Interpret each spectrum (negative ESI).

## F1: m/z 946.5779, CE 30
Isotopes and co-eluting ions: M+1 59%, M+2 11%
121.0297 49 C7H5O2-
141.0168 999 C4H6NaO4-
390.6436 49
715.8834 53
Call: Tentative composition C50H86NNaO12P-. Another ion of the same compound would help confirm this. (p = 0.51). Elutes at 9.7 min.

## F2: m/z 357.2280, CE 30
59.0139 999 C2H3O2-
87.0089 742 C3H3O3-
113.0607 333 C6H9O2-
143.0720 287 C7H11O3-
286.1294 251
295.0546 259
Call: Tentative composition C19H33O6-. (p = 0.64) The spectrum may be mixed. Elutes at 9.6 min.

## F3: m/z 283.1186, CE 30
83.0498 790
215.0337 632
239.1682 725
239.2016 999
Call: Tentative composition C14H19O6-. A better scan would help confirm this. The spectrum may be mixed. Elutes at 9.7 min.

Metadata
Organism or sample type: Caenorhabditis elegans
Instrument: Thermo Orbitrap ID-X Tribrid
Preparation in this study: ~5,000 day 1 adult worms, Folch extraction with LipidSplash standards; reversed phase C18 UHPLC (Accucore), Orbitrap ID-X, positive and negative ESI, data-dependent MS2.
This injection: method: negative mode lipidomics, C18; medium: NGM plates with OP50, 51 mM NaCl; genotype: osm-8(dr170) mutant; material: whole worms (day 1 adults); time: day 1 adult
Data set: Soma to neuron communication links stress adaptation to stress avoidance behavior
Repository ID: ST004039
